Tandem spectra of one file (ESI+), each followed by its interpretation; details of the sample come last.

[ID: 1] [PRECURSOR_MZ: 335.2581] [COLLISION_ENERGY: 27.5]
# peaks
335.258 | 100 C21H35O3+ (precursor)
67.055 | 76 C5H7+
81.071 | 60 C6H9+
95.086 | 50 C7H11+
93.070 | 42 C7H9+
79.055 | 40 C6H7+
55.055 | 20 C4H7+
107.086 | 20 C8H11+
57.034 | 19 C3H5O+
91.055 | 19 C7H7+
109.102 | 19 C8H13+
121.101 | 17 C9H13+
69.071 | 17 C5H9+
105.070 | 13 C8H9+
135.117 | 9 C10H15+
119.086 | 9 C9H11+
131.086 | 8 C10H11+
83.086 | 7 C6H11+
149.132 | 6 C11H17+
95.050 | 6 C6H7O+
123.117 | 6 C9H15+
133.101 | 5 C10H13+
147.117 | 5 C11H15+
261.221 | 5 C18H29O+ (C3H6O2 lost)
145.101 | 5 C11H13+
117.070 | 4 C9H9+
243.211 | 4 C18H27+ (C3H8O3 lost)
173.133 | 4 C13H17+
Assignment: A weak lead: MG 18:3, C21H36O4, [M+H-H2O]+. Estimated probability 0.60.

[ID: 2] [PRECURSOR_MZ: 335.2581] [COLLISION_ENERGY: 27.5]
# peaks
335.258 | 100 C21H35O3+ (precursor)
67.055 | 72 C5H7+
81.071 | 69 C6H9+
95.086 | 50 C7H11+
93.070 | 42 C7H9+
79.055 | 35 C6H7+
109.102 | 23 C8H13+
107.086 | 19 C8H11+
55.055 | 19 C4H7+
57.034 | 19 C3H5O+
91.055 | 18 C7H7+
69.071 | 16 C5H9+
121.101 | 15 C9H13+
135.117 | 11 C10H15+
105.070 | 10 C8H9+
119.086 | 9 C9H11+
83.086 | 8 C6H11+
133.101 | 8 C10H13+
131.086 | 7 C10H11+
123.117 | 7 C9H15+
149.133 | 7 C11H17+
261.221 | 6 C18H29O+ (C3H6O2 lost)
147.117 | 5 C11H15+
161.132 | 4 C12H17+
145.101 | 4 C11H13+
159.117 | 4 C12H15+
243.211 | 4 C18H27+ (C3H8O3 lost)
117.070 | 4 C9H9+
Assignment: A weak lead: MG 18:3, C21H36O4, [M+H-H2O]+. Estimated probability 0.60.

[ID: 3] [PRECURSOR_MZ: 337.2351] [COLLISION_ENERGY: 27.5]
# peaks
337.235 | 100 C18H34NaO4+ (precursor)
155.010 | 25
98.985 | 13
57.071 | 10 C4H9+
95.086 | 6 C7H11+
71.086 | 6 C5H11+
183.174 | 5 C12H23O+
109.102 | 4 C8H13+
81.071 | 3 C6H9+
85.102 | 3 C6H13+
67.055 | 3 C5H7+
83.086 | 1 C6H11+
57.034 | 1 C3H5O+
96.922 | 1
Assignment: Ion formula probably C18H34NaO4+. This spectrum alone may not be enough to confirm it. Estimated probability 0.64.

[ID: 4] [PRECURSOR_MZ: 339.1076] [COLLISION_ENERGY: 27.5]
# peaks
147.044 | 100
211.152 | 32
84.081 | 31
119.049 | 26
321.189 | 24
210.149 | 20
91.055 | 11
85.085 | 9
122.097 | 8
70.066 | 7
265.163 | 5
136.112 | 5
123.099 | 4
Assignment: Fragments with one fitting formula: 122.097 C8H12N+, 91.055 C7H7+, 84.081 C5H10N+. Commonly read as 84.081 (lysine or pipecolate immonium), though other structures fit.

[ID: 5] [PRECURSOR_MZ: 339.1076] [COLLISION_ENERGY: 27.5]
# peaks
147.044 | 100 C9H7O2+
119.049 | 29 C8H7O+
91.055 | 24 C7H7+
178.050 | 6
148.047 | 4
Assignment: Tentatively O=C(C=Cc1ccc(O)cc1)OC1CC(O)(C(=O)O)CC(O)C1O (C16H18O8, [M+H]+). Estimated probability 0.50.
Chance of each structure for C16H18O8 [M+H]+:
  O=C(C=Cc1ccc(O)cc1)OC1CC(O)(C(=O)O)CC(O)C1O: 50%
  4-P-Coumaroylquinic acid, O=C(C=Cc1ccc(O)cc1)OC1C(O)CC(O)(C(=O)O)CC1O: 12%
  not listed: 38%

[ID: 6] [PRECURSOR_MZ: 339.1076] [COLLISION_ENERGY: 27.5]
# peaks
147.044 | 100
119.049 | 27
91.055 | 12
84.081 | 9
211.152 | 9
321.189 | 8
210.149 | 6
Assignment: Tentative formulas, best first: C16H19O8+, score 0.77. The first would be C16H18O8 as [M+H]+. Under C16H19O8+: fragment formulas: 147.044 C9H7O2+, 119.049 C8H7O+, 91.055 C7H7+. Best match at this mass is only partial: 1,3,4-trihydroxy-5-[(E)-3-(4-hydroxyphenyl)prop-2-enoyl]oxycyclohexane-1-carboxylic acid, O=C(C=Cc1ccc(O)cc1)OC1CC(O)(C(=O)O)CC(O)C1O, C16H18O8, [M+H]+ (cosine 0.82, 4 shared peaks).

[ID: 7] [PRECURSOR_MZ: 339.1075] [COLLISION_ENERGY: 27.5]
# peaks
147.044 | 100 C9H7O2+
119.049 | 22 C8H7O+
322.201 | 19
234.149 | 15
111.081 | 14 C7H11O+
91.055 | 8 C7H7+
248.164 | 7
308.185 | 4
Assignment: Ion C16H19O8+, likely [M+H]+ of C16H18O8; structure open. Likely class: Cinnamic acids and derivatives. Estimated probability 0.87.
Chance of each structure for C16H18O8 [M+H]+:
  O=C(C=Cc1ccc(O)cc1)OC1CC(O)(C(=O)O)CC(O)C1O: 16%
  4-P-Coumaroylquinic acid, O=C(C=Cc1ccc(O)cc1)OC1C(O)CC(O)(C(=O)O)CC1O: 6%
  not listed: 78%

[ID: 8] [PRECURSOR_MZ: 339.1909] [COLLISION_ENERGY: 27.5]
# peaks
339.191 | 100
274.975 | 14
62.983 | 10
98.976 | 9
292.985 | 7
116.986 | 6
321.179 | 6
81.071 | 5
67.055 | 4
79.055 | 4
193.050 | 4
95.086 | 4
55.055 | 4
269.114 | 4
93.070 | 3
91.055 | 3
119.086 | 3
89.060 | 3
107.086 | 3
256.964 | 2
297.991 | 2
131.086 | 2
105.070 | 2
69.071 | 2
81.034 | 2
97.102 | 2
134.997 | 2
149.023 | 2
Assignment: Fragments with one fitting formula: 131.086 C10H11+, 119.086 C9H11+, 107.086 C8H11+, 105.070 C8H9+, 97.102 C7H13+, 95.086 C7H11+, 93.070 C7H9+, 91.055 C7H7+, 89.060 C4H9O2+. Commonly read as 91.055 (benzyl or tropylium), 89.060 (polyethylene glycol unit), though other structures fit.

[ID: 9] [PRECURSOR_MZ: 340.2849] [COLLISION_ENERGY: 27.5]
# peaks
62.061 | 100 C2H8NO+
322.274 | 74 C20H36NO2+ (H2O lost)
340.284 | 32 C20H38NO3+ (precursor)
81.071 | 22 C6H9+
71.086 | 19 C5H11+
95.086 | 15 C7H11+
67.055 | 14 C5H7+
99.081 | 12 C6H11O+
242.211 | 9 C14H28NO2+ (C6H10O lost)
93.070 | 8 C7H9+
147.117 | 7 C11H15+
224.201 | 6 C14H26NO+
69.071 | 6 C5H9+
107.086 | 6 C8H11+
91.055 | 6 C7H7+
323.278 | 5
79.055 | 5 C6H7+
109.102 | 5 C8H13+
119.086 | 5 C9H11+
55.055 | 4 C4H7+
111.081 | 4 C7H11O+
279.233 | 4 C18H31O2+ (C2H7NO lost)
83.086 | 4 C6H11+
133.101 | 4 C10H13+
Assignment: Ion C20H38NO3+, likely [M+H]+ of C20H37NO3; structure open. Likely class: Organonitrogen compounds. Estimated probability 0.93.

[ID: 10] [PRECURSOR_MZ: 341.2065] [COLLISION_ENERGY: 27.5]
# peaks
341.206 | 100 C17H29N2O5+ (precursor)
62.983 | 15
323.195 | 10
85.029 | 4 C4H5O2+
81.071 | 4 C6H9+
93.070 | 3 C7H9+
91.055 | 3 C7H7+
119.086 | 3 C9H11+
319.212 | 3
79.055 | 3 C6H7+
105.071 | 3 C8H9+
121.101 | 3 C9H13+
127.039 | 3 C6H7O3+
107.086 | 2 C8H11+
131.085 | 2 C10H11+
95.086 | 2 C7H11+
145.049 | 2 C6H9O4+
337.223 | 2
67.055 | 2 C5H7+
55.055 | 2 C4H7+
57.071 | 1 C4H9+
83.086 | 1 C6H11+
69.034 | 1 C4H5O+
69.070 | 1 C5H9+
135.117 | 1 C10H15+
137.096 | 1 C9H13O+
109.101 | 1 C8H13+
117.070 | 1 C9H9+
Assignment: Ion formula probably C17H29N2O5+. This spectrum alone may not be enough to confirm it. Estimated probability 0.56.

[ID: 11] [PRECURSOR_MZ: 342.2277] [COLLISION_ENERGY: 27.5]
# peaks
342.227 | 100 C18H32NO5+ (precursor)
324.216 | 23
236.165 | 14 C14H22NO2+
162.128 | 11 C11H16N+
310.201 | 6 C17H28NO4+ (CH4O lost)
136.112 | 5 C9H14N+
248.164 | 5 C15H22NO2+ (C3H10O3 lost)
70.066 | 4 C4H8N+
134.096 | 4 C9H12N+
160.112 | 4 C11H14N+
250.181 | 4 C15H24NO2+ (C3H8O3 lost)
148.112 | 3 C10H14N+
111.081 | 3 C7H11O+
124.113 | 3 C8H14N+
192.138 | 3 C12H18NO+
178.123 | 2 C11H16NO+
69.034 | 2 C4H5O+
234.149 | 2
81.071 | 2 C6H9+
110.097 | 2 C7H12N+
280.191 | 2 C16H26NO3+ (C2H6O2 lost)
71.050 | 2 C4H7O+
94.066 | 2 C6H8N+
96.081 | 2 C6H10N+
122.097 | 2 C8H12N+
125.060 | 2 C7H9O2+
67.055 | 2 C5H7+
79.055 | 2 C6H7+
Assignment: Ion C18H32NO5+, likely [M+H]+ of C18H31NO5; structure open. Estimated probability 0.92.

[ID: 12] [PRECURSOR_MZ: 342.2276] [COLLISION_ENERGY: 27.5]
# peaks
342.227 | 100 C18H32NO5+ (precursor)
324.217 | 20 C18H30NO4+ (H2O lost)
324.180 | 15
250.144 | 13
111.081 | 12 C7H11O+
155.106 | 11 C9H15O2+
69.034 | 8 C4H5O+
70.066 | 8 C4H8N+
71.050 | 7 C4H7O+
85.065 | 7 C5H9O+
97.065 | 3 C6H9O+
95.086 | 3 C7H11+
127.076 | 3 C7H11O2+
67.055 | 3 C5H7+
110.072 | 3
184.133 | 3 C10H18NO2+
85.029 | 2 C4H5O2+
79.055 | 2 C6H7+
250.180 | 2 C15H24NO2+ (C3H8O3 lost)
84.081 | 2 C5H10N+
278.174 | 2 C16H24NO3+ (C2H8O2 lost)
81.070 | 2 C6H9+
236.164 | 2 C14H22NO2+
93.070 | 1 C7H9+
109.102 | 1 C8H13+
182.118 | 1 C10H16NO2+
218.117 | 1
325.183 | 1
Assignment: Ion formula probably C18H32NO5+. Estimated probability 0.86.

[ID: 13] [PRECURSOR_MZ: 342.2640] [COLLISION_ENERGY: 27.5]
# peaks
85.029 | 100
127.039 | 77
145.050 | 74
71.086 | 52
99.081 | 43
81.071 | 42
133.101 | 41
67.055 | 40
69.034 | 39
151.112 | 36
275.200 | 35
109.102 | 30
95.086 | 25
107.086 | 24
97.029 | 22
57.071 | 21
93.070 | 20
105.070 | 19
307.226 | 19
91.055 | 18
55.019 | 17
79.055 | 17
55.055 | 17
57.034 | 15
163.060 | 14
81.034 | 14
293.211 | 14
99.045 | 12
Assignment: Precursor loses H2O + NH3 to 307.226. Fragments with one fitting formula: 151.112 C10H15O+, 145.050 C6H9O4+, 133.101 C10H13+, 127.039 C6H7O3+, 109.102 C8H13+, 107.086 C8H11+, 105.070 C8H9+, 99.081 C6H11O+, 99.045 C5H7O2+, 97.029 C5H5O2+, 95.086 C7H11+, 93.070 C7H9+, 91.055 C7H7+, 85.029 C4H5O2+, 81.071 C6H9+. Commonly read as 91.055 (benzyl or tropylium), though other structures fit.

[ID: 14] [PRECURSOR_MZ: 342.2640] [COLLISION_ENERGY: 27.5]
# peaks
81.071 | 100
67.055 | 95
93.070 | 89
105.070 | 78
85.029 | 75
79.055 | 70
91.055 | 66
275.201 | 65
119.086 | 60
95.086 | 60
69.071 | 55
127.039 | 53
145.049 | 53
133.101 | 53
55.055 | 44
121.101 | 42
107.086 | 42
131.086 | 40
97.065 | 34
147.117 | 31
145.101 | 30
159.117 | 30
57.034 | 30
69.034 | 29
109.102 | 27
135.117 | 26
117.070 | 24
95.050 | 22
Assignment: Fragments with one fitting formula: 135.117 C10H15+, 133.101 C10H13+, 131.086 C10H11+, 127.039 C6H7O3+, 121.101 C9H13+, 119.086 C9H11+, 117.070 C9H9+, 107.086 C8H11+, 105.070 C8H9+, 95.086 C7H11+, 93.070 C7H9+, 91.055 C7H7+, 85.029 C4H5O2+. Commonly read as 91.055 (benzyl or tropylium), though other structures fit.

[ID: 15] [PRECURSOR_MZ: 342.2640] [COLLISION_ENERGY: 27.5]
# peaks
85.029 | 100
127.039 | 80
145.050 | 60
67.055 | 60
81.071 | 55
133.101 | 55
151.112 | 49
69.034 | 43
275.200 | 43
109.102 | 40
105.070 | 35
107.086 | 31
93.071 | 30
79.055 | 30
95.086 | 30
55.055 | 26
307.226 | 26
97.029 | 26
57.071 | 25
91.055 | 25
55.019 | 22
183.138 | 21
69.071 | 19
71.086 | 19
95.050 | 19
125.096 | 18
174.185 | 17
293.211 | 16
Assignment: Precursor loses H2O + NH3 to 307.226. Fragments with one fitting formula: 174.185 C10H24NO+, 151.112 C10H15O+, 145.050 C6H9O4+, 133.101 C10H13+, 127.039 C6H7O3+, 125.096 C8H13O+, 109.102 C8H13+, 107.086 C8H11+, 105.070 C8H9+, 97.029 C5H5O2+, 95.086 C7H11+, 95.050 C6H7O+, 91.055 C7H7+, 85.029 C4H5O2+, 79.055 C6H7+. Commonly read as 91.055 (benzyl or tropylium), though other structures fit.

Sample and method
Source given for the study: Stemona japonica
Mass spectrometer: Q Exactive
Project: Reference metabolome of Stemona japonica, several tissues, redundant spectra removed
